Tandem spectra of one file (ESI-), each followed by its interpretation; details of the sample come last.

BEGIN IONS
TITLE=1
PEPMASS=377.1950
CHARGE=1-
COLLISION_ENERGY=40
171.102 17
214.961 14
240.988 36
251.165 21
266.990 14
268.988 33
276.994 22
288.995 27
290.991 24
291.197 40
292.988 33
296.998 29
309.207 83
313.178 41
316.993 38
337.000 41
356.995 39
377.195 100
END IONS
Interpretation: No confident match or formula. The spectrum may be mixed. RT = 6.3 min

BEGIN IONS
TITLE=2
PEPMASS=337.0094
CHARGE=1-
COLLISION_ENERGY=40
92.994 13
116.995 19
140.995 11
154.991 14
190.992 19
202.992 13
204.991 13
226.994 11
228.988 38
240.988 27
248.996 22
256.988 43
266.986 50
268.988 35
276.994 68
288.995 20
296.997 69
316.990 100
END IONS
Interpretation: Likely metal adduct ion. Estimated probability 0.53. The spectrum may be mixed. RT = 6.3 min

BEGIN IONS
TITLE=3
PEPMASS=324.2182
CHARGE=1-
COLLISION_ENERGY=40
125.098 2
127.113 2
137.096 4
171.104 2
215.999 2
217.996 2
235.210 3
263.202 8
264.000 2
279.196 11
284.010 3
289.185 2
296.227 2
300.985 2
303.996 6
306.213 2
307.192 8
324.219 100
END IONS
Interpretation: No annotation. RT = 6.3 min

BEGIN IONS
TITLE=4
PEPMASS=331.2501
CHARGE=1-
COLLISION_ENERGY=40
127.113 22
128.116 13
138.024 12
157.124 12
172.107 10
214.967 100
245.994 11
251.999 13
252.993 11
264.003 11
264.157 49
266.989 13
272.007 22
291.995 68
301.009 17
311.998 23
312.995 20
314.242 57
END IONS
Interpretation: The ion is C18H35O5-. This scan alone may not settle the call. Much of the strong signal is not assigned to this ion. RT = 6.3 min

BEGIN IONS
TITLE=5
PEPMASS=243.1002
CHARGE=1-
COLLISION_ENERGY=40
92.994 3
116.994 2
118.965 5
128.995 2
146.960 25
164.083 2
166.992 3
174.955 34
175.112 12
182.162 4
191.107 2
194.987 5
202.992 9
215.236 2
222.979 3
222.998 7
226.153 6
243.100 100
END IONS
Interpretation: Best ion formula, uncertain: C13H16NaO3-. Another ion of the same compound would help confirm this. The spectrum may be mixed. RT = 6.3 min

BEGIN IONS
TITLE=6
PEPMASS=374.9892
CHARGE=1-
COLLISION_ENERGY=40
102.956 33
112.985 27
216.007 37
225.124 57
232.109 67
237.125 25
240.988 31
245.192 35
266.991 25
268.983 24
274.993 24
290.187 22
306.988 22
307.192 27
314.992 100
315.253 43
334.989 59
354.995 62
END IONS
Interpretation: No confident match or formula. The spectrum may be mixed. RT = 6.3 min

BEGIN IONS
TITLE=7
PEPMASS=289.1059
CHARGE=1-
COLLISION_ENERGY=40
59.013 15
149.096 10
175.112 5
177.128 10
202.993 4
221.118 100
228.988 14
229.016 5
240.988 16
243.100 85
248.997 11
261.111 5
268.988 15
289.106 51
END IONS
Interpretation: Best ion formula, uncertain: C16H17O5-. RT = 6.3 min

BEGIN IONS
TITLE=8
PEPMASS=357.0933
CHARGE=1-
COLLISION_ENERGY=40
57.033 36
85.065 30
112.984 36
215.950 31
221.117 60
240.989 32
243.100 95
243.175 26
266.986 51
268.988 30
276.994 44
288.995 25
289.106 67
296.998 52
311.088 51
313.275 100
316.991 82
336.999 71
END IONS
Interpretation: No annotation. The spectrum may be mixed. RT = 6.3 min

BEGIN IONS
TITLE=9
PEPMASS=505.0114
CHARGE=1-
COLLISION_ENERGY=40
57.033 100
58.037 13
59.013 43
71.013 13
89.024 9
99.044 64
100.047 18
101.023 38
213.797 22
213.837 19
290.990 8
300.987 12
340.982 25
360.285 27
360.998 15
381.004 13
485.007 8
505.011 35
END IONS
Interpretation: Unassigned. The spectrum may be mixed. RT = 6.3 min

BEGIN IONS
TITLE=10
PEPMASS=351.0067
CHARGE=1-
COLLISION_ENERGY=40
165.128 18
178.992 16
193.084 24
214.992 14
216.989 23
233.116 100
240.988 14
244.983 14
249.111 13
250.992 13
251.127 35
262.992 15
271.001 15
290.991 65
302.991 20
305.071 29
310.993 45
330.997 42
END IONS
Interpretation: Mass differences fit HF to 330.997. The spectrum may be mixed. RT = 6.3 min

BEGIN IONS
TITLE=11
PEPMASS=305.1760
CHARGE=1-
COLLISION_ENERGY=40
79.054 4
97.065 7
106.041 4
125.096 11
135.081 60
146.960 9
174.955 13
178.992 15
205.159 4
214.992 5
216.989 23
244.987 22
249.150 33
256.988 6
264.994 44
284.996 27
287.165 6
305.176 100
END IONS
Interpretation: Not annotated. The spectrum may be mixed. RT = 6.4 min

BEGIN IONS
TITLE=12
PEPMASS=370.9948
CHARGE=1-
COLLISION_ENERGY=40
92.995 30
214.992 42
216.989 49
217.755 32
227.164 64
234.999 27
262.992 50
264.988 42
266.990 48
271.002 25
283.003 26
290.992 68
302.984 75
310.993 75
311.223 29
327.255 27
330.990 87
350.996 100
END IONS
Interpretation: Unassigned. The spectrum may be mixed. RT = 6.3 min

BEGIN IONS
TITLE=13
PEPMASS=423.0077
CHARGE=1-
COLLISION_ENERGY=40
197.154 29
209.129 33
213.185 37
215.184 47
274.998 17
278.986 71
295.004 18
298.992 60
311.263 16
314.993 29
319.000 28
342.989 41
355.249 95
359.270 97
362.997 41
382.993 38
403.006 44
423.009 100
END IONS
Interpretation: Unassigned. The spectrum may be mixed. RT = 6.4 min

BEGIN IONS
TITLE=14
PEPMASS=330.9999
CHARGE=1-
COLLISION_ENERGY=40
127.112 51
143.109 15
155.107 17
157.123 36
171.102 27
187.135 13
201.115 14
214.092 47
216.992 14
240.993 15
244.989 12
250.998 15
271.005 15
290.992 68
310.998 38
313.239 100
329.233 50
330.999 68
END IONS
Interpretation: Unknown. The spectrum may be mixed. RT = 6.3 min

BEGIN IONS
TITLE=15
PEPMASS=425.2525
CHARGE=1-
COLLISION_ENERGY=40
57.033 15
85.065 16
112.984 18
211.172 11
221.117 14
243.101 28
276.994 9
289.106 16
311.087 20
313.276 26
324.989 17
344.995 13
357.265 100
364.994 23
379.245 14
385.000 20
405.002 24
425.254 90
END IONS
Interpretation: Unknown. The spectrum may be mixed. RT = 6.3 min

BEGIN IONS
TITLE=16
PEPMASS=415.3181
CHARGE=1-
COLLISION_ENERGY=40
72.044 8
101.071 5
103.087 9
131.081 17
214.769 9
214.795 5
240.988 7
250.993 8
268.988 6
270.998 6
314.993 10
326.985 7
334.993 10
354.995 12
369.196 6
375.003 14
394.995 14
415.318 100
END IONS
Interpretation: Unknown. The spectrum may be mixed. RT = 6.3 min

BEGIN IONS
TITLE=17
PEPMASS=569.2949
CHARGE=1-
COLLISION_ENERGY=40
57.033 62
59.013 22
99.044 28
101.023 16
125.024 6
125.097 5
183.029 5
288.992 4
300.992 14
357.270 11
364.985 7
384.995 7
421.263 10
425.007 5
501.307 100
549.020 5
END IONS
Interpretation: Best ion formula, uncertain: C27H46NaO11-. Another ion of the same compound would help confirm this. Estimated probability 0.70. RT = 6.3 min

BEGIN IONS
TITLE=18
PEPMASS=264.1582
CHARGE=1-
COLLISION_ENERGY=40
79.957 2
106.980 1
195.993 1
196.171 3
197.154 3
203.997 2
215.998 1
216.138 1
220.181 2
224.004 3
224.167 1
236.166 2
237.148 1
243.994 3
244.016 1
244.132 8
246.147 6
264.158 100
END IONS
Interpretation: The ion is C13H23NNaO3-. Another ion of the same compound would help confirm this. RT = 6.3 min

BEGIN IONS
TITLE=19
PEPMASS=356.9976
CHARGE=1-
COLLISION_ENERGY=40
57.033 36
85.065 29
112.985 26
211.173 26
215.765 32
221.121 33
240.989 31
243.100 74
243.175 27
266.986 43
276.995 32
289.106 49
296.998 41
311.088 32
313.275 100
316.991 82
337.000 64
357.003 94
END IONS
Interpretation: Unknown. The spectrum may be mixed. RT = 6.3 min

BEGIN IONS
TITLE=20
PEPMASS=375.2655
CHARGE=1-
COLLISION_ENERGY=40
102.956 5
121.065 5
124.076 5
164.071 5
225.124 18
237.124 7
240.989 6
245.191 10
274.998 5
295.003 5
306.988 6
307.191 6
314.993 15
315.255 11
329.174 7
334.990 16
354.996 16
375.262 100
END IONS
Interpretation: Not annotated. The spectrum may be mixed. RT = 6.3 min

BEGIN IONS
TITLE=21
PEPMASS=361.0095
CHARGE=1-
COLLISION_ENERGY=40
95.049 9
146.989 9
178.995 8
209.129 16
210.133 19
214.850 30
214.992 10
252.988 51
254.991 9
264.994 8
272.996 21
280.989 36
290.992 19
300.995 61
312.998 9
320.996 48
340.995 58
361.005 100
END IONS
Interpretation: Likely metal adduct ion. Estimated probability 0.55. The spectrum may be mixed. RT = 6.4 min

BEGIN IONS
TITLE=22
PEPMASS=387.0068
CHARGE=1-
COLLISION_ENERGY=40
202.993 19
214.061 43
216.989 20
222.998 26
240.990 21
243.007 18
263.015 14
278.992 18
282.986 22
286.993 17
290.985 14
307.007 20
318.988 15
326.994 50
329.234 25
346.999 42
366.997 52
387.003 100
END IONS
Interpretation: Mass differences fit HF to 366.997. The spectrum may be mixed. RT = 6.4 min

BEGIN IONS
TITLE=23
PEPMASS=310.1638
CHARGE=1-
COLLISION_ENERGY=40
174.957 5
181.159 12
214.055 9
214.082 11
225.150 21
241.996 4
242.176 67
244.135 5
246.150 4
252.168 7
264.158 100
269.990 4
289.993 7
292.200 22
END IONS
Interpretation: The ion is C14H25NNaO5-. Another ion of the same compound would help confirm this. RT = 6.3 min

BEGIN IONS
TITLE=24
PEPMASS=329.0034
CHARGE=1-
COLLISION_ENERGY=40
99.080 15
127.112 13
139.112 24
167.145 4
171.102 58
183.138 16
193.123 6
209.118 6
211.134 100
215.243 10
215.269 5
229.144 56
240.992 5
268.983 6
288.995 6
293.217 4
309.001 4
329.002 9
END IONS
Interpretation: No confident match or formula. The spectrum may be mixed. RT = 6.3 min

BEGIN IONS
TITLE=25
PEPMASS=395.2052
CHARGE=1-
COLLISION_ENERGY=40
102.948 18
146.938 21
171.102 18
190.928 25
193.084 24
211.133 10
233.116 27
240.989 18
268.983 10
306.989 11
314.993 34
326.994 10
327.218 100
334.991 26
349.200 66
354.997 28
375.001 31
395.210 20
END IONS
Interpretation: The ion is C19H32NaO7-. Another ion of the same compound would help confirm this. The spectrum may be mixed. RT = 6.3 min

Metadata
Organism: Triticum aestivum
Mass spectrometer: Thermo Q Exactive HF-X Orbitrap
Run details: method: negative polarity, C18; strain: Zhoumai 22; extract: 80% methanol; material: grain; chromatography: Reversed phase; Thermo Hypersil GOLD C18 (100 x 2.1mm, 1.9um); sample source: wheat grains
Project: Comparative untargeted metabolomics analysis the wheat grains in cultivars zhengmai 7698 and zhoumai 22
